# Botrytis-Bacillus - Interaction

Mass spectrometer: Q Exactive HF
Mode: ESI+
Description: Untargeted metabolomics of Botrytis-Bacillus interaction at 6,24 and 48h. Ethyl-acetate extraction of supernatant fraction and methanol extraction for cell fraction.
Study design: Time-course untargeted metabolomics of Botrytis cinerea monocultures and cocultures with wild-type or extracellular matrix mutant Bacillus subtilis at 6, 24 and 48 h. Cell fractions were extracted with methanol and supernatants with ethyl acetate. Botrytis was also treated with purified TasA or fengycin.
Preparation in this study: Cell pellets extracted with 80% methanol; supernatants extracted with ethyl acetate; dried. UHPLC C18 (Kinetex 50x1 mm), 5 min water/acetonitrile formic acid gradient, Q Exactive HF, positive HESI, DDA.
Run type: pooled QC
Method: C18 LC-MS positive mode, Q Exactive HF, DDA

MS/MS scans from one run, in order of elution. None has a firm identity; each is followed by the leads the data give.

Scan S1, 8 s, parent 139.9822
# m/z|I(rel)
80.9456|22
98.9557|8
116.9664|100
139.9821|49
Likely inorganic or metal-containing ion. Estimated probability 0.80.

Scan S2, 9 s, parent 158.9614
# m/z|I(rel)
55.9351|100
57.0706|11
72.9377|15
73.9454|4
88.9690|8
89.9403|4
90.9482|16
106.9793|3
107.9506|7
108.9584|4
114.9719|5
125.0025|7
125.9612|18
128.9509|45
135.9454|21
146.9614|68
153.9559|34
Likely inorganic or metal-containing ion. Estimated probability 0.80.

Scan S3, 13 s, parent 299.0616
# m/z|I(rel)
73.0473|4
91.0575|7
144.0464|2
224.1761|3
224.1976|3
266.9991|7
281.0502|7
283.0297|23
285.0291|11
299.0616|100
Likely metal adduct ion. Estimated probability 0.52.

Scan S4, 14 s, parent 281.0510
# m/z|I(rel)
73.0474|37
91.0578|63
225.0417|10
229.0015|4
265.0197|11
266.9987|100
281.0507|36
Likely siloxane background ion. Estimated probability 0.95.

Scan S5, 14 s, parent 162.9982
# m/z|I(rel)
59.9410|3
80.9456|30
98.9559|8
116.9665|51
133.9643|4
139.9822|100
Likely inorganic or metal-containing ion. Estimated probability 0.80.

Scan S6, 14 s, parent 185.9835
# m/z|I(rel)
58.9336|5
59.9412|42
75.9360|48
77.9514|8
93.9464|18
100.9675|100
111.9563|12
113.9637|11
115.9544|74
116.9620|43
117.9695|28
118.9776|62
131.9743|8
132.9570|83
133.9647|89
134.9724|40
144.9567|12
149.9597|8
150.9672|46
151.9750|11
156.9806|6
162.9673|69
Likely inorganic or metal-containing ion. Estimated probability 0.80.

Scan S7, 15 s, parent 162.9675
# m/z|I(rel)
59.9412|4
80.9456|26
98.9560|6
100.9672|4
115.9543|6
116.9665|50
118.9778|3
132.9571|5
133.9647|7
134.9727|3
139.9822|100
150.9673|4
Likely inorganic or metal-containing ion. Estimated probability 0.80.

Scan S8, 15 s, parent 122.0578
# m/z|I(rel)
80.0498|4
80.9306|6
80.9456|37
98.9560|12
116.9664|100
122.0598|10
Likely inorganic or metal-containing ion. Estimated probability 0.80.

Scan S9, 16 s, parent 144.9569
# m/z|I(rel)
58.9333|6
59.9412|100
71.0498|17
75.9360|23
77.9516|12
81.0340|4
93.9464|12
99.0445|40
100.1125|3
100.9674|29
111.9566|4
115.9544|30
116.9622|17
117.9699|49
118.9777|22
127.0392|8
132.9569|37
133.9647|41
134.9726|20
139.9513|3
Likely inorganic or metal-containing ion. Estimated probability 0.80.

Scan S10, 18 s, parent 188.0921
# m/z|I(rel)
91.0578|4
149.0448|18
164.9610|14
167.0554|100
Likely siloxane background ion. Estimated probability 0.95.

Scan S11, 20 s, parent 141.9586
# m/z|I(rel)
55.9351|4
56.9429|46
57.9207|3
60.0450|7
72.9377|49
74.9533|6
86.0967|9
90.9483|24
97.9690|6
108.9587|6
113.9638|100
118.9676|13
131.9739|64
Likely inorganic or metal-containing ion. Estimated probability 0.80.

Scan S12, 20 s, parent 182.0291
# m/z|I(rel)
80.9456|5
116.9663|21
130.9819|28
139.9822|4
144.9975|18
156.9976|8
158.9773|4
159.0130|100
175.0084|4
Likely inorganic or metal-containing ion. This scan alone may not settle the call. Estimated probability 0.78.

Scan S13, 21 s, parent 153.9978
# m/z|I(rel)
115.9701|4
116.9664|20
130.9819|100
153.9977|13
Likely inorganic or metal-containing ion. Estimated probability 0.80.

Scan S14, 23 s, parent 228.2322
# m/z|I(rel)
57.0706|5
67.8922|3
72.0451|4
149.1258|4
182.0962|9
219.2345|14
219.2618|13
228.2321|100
Best ion formula, uncertain: C14H30NO+. This scan alone may not settle the call.

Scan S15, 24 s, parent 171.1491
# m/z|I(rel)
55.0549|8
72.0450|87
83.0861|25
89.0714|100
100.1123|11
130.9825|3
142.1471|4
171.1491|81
C9H19N2O+; most likely C9H18N2O as [M+H]+. No structure assigned. Estimated probability 0.89.
Fragment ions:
  55.0549: C4H7+
  72.0450: C3H6NO+ (C6H13N lost)
  83.0861: C6H11+ (C3H8N2O lost)
  89.0714: C3H9N2O+ (C6H10 lost)
  100.1123: C6H14N+ (C3H5NO lost)
  171.1491: precursor
Ranked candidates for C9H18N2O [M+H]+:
  3-Cyclohexyl-1,1-dimethylurea, CN(C)C(=O)NC1CCCCC1: 0.28
  other: 0.72

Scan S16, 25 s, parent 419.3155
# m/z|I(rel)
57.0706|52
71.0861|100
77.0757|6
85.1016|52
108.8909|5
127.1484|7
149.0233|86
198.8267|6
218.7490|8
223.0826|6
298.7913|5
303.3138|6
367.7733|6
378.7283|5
C26H43O4+; most likely C26H42O4 as [M+H]+. No structure assigned. Class: Benzene and substituted derivatives. Estimated probability 0.96.
Fragment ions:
  57.0706: C4H9+
  71.0861: C5H11+
  85.1016: C6H13+
  127.1484: C9H19+
  149.0233: C8H5O3+
Ranked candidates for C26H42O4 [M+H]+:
  Diisononyl phthalate, CC(C)CCCCCCOC(=O)c1ccccc1C(=O)OCCCCCCC(C)C: 0.30
  Bis(3,5,5-trimethylhexyl) phthalate, CC(CCOC(=O)c1ccccc1C(=O)OCCC(C)CC(C)(C)C)CC(C)(C)C: 0.05
  bis(2,4-dimethylheptyl) benzene-1,2-dicarboxylate, CCCC(C)CC(C)COC(=O)c1ccccc1C(=O)OCC(C)CC(C)CCC: 0.03
  other: 0.62

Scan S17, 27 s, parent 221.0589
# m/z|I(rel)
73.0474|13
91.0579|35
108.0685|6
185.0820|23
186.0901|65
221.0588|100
C10H10ClN4+; most likely C10H9ClN4 as [M+H]+. No structure assigned. Estimated probability 0.87.
Fragment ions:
  185.0820: C10H9N4+ (HCl lost)
  186.0901: C10H10N4+•
  221.0588: precursor
Ranked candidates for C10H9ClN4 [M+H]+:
  Nc1ccc(Nc2nccc(Cl)n2)cc1 (in silico): 0.17
  4-N-(5-chloropyrimidin-2-yl)benzene-1,4-diamine, Nc1ccc(Nc2ncc(Cl)cn2)cc1: 0.12
  other: 0.71

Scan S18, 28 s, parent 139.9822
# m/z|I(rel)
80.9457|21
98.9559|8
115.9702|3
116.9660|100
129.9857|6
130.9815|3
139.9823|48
Likely inorganic or metal-containing ion. Estimated probability 0.80.

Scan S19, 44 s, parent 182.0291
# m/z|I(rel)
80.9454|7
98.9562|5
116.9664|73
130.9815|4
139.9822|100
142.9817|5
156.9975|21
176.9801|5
Likely inorganic or metal-containing ion. Estimated probability 0.80.

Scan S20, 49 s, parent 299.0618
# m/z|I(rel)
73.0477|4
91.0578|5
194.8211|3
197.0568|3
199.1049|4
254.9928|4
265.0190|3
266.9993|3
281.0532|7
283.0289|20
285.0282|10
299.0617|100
Likely metal adduct ion. Estimated probability 0.52.

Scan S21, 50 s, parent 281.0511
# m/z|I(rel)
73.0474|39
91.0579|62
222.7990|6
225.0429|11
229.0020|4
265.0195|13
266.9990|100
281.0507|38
Likely siloxane background ion. Estimated probability 0.95.

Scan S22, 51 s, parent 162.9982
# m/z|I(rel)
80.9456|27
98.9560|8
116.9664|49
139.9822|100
Likely inorganic or metal-containing ion. Estimated probability 0.80.
